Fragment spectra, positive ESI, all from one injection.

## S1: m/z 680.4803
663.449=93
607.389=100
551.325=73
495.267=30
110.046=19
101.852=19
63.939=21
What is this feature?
[M+NH4]+ of C42H63O4P, probably Tris(2,4-di-tert-butylphenyl)phosphate, CC(C)(C)c1ccc(OP(=O)(Oc2ccc(C(C)(C)C)cc2C(C)(C)C)Oc2ccc(C(C)(C)C)cc2C(C)(C)C)c(C(C)(C)C)c1.

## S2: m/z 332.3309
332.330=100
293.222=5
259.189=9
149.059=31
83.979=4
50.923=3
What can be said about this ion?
Best ion formula, uncertain: C23H42N+.

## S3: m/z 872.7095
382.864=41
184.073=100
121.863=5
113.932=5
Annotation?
C50H99NO8P+; most likely C50H98NO8P as [M+H]+. No structure assigned. Class: Glycerophospholipids.
Peak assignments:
- 184.073 C5H15NO4P+

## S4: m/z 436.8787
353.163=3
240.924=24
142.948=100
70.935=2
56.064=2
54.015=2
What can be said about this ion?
Probably not a sample metabolite as such: salt cluster ion, C4H11O12P2Na2K2+.

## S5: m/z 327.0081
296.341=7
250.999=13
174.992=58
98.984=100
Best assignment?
Best ion formula, uncertain: C9H19Cl3O4P+.
Possible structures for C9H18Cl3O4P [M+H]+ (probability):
- Tris(2-chloropropyl) phosphate, CC(Cl)COP(=O)(OCC(C)Cl)OCC(C)Cl: 39%
- Tris(1-chloro-2-propyl)phosphate, CC(CCl)OP(=O)(OC(C)CCl)OC(C)CCl: 17%
- bis(1-chloropropan-2-yl) 2-chloropropyl phosphate, CC(Cl)COP(=O)(OC(C)CCl)OC(C)CCl: 6%
- 1-chloropropan-2-yl bis(2-chloropropyl) phosphate, CC(Cl)COP(=O)(OCC(C)Cl)OC(C)CCl: 4%
- Tris(3-chloropropyl) phosphate, O=P(OCCCCl)(OCCCCl)OCCCCl: 4%
- other: 30%

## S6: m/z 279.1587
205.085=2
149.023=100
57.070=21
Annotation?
[M+H]+ of C16H22O4; a weak lead is Dibutyl phthalate, CCCCOC(=O)c1ccccc1C(=O)OCCCC or something close to it. Class: Benzene and substituted derivatives.
Possible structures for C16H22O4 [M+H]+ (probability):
- Dibutyl phthalate, CCCCOC(=O)c1ccccc1C(=O)OCCCC: 55%
- Diisobutyl phthalate, CC(C)COC(=O)c1ccccc1C(=O)OCC(C)C: 11%
- other: 34%
Peak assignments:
- 57.070 C4H9+
- 149.023 C8H5O3+

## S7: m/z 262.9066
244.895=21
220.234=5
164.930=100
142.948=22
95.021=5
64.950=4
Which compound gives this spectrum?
Likely inorganic or metal-containing ion.

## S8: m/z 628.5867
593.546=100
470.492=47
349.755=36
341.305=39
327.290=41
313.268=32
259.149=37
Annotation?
The ion is C38H78NO5+.

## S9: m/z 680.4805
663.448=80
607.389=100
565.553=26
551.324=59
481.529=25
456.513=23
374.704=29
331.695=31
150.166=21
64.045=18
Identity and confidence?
Best ion formula, uncertain: C42H67NO4P+. A better scan would help confirm this.

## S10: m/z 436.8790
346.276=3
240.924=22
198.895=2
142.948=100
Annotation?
Probably not a sample metabolite as such: salt cluster ion, C4H11O12P2Na2K2+.

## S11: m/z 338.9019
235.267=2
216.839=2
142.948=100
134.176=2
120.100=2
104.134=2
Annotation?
Likely inorganic or metal-containing ion.

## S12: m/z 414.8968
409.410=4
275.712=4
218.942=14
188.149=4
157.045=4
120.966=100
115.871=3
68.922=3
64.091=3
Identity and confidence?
Likely inorganic or metal-containing ion.

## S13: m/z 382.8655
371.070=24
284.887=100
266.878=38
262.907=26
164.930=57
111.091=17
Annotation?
Likely inorganic or metal-containing ion.

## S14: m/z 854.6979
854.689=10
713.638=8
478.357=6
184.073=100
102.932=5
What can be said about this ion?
C50H97NO7P+; most likely C50H96NO7P as [M+H]+. No structure assigned.
Peak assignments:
- 184.073 C5H15NO4P+
- 854.689 C50H97NO7P+ (precursor)

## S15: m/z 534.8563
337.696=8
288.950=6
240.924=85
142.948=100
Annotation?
Likely inorganic or metal-containing ion.

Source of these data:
Species: Homo sapiens
Acquired on: Thermo Q Exactive Orbitrap
Study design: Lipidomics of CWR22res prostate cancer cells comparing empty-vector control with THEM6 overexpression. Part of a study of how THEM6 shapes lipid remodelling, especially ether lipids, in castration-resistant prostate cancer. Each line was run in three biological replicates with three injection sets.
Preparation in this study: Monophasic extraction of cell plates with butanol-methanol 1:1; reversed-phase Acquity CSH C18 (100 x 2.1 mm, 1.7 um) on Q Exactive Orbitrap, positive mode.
Genotype: THEM6 overexpression
Material: prostate cancer cells
Strain: CWR22res
Extract: butanol-methanol 1:1
Project: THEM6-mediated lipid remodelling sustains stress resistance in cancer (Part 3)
